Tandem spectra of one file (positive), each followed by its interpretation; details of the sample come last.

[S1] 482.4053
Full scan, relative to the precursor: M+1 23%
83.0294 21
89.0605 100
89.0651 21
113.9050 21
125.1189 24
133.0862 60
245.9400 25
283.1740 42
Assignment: C25H56NO7+; most likely C25H52O7 as [M+NH4]+. No structure assigned. Class: Organooxygen compounds. This scan alone may not settle the call. (p = 0.91). Elutes at 417 s. Energy setting: 25.
Ranked candidates for C25H52O7 [M+NH4]+: CCCCCCCCCCCCCOCCOCCOCCOCCOCCOCCO (23%) | CCCCCCCCCCCC(C)OCCOCCOCCOCCOCCOCCO (in silico) (5%) | something else (72%)

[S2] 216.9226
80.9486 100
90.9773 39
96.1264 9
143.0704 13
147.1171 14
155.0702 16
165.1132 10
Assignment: Likely salt cluster ion: C2H2O4ClNa4+. (p = 0.97). Elutes at 418 s. Energy setting: 25.

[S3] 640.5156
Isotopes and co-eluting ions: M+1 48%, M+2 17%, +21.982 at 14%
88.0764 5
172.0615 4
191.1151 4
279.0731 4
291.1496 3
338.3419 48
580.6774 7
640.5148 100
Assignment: Ion formula probably C37H70NO7+. Elutes at 422 s. Energy setting: 25.

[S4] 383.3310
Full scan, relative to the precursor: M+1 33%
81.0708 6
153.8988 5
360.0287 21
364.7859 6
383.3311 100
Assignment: Ion formula probably C27H43O+. This scan alone may not settle the call. Elutes at 423 s. Energy setting: 25.

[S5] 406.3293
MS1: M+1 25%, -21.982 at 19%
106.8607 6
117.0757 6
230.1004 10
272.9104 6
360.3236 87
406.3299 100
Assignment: Ion formula probably C23H45NNaO3+. This scan alone may not settle the call. Elutes at 420 s. Energy setting: 25.

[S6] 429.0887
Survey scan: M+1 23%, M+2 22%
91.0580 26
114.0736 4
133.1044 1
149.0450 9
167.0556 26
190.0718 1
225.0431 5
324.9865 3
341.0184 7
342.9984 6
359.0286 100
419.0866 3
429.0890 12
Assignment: Reads as siloxane background ion. (p = 0.95). Elutes at 421 s. Energy setting: 25.

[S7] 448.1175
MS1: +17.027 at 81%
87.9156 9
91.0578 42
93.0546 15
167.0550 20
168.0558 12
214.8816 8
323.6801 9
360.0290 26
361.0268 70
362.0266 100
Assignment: Reads as metal adduct ion. (p = 0.54). Elutes at 422 s. Energy setting: 25.

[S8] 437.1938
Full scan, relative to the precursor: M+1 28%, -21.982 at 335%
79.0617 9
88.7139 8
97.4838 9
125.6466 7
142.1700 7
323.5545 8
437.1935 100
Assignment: Ion formula probably C24H30NaO6+. Another ion of the same compound would help confirm this. Elutes at 415 s. Energy setting: 25.

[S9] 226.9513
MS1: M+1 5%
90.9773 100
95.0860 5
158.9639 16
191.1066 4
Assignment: Likely salt cluster ion: C3HO4F3Na3+. (p = 0.97). Elutes at 416 s. Energy setting: 25.

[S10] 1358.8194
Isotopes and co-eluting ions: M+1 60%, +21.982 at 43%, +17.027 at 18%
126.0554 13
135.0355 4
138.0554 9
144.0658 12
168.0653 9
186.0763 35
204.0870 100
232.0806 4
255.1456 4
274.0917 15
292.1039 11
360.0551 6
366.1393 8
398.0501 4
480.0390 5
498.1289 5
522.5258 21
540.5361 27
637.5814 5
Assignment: Tentatively GM2 d18:0/16:0, CCCCCCCCCCCCCCCC(=O)NC(COC1OC(CO)C(OC2OC(CO)C(OC3OC(CO)C(O)C(O)C3NC(C)=O)C(OC3(C(=O)O)CC(O)C(NC(C)=O)C(C(O)C(O)CO)O3)C2O)C(O)C1O)C(O)CCCCCCCCCCCCCCC or a related isomer (C65H119N3O26, [M+H]+). (p = 0.51). Elutes at 420 s. Energy setting: 25.
Ranked candidates for C65H119N3O26 [M+H]+: GM2 d18:0/16:0, CCCCCCCCCCCCCCCC(=O)NC(COC1OC(CO)C(OC2OC(CO)C(OC3OC(CO)C(O)C(O)C3NC(C)=O)C(OC3(C(=O)O)CC(O)C(NC(C)=O)C(C(O)C(O)CO)O3)C2O)C(O)C1O)C(O)CCCCCCCCCCCCCCC (15%) | something else (85%)
Fragment ions: 292.1039 C11H18NO8+ | 204.0870 C8H14NO5+ | 186.0763 C8H12NO4+ | 144.0658 C6H10NO3+ | 138.0554 C7H8NO2+ | 126.0554 C6H8NO2+

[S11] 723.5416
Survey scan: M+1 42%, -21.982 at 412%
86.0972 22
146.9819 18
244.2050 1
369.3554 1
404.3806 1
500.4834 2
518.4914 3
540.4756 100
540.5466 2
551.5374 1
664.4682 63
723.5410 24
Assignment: Composition C39H77N2NaO6P+; not identified further. Elutes at 423 s. Energy setting: 25.

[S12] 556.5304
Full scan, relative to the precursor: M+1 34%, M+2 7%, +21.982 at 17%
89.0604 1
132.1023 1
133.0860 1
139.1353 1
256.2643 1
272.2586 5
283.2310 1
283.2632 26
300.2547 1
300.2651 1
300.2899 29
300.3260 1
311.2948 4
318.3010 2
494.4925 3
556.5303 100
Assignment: Ion formula probably C34H70NO4+. Elutes at 421 s. Energy setting: 25.

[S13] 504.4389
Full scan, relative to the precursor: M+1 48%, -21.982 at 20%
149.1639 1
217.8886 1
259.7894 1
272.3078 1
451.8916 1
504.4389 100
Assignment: Composition C30H59NNaO3+; not identified further. Another ion of the same compound would help confirm this. Elutes at 424 s. Energy setting: 25.

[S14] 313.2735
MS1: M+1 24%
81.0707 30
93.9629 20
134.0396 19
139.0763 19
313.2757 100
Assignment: Composition C19H37O3+; not identified further. This scan alone may not settle the call. (p = 0.95). Elutes at 418 s. Energy setting: 25.
Ranked candidates for C19H38O4 [M+H-H2O]+: 2,4-dihydroxyheptadecyl acetate, CCCCCCCCCCCCCC(O)CC(O)COC(C)=O (15%) | something else (85%)
Fragment ions: 313.2757 C19H37O3+ (precursor) | 139.0763 C8H11O2+ | 81.0707 C6H9+

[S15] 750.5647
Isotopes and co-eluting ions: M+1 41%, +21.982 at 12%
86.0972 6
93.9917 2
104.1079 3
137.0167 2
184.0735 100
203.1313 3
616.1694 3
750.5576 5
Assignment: Composition C40H81NO9P+; not identified further. Class: Glycerophospholipids. (p = 1.00). Elutes at 419 s. Energy setting: 25.
Fragment ions: 184.0735 C5H15NO4P+ | 86.0972 C5H12N+

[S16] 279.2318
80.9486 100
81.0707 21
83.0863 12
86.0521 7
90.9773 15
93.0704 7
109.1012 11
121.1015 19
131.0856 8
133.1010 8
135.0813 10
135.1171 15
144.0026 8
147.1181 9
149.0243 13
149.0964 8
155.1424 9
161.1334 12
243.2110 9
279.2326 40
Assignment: Ion formula probably C18H31O2+. The spectrum may be mixed. Elutes at 420 s. Energy setting: 25.

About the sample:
Organism or sample type: Homo sapiens
Mass spectrometer: Thermo Q Exactive Orbitrap
Extract: methanol-chloroform lipid extraction
Genotype: STBD1 knockdown (shSTBD1)
Strain: RCC4
Medium: DMEM with 10% fetal bovine serum
Method: positive ion mode
Material: renal cancer cells
Study: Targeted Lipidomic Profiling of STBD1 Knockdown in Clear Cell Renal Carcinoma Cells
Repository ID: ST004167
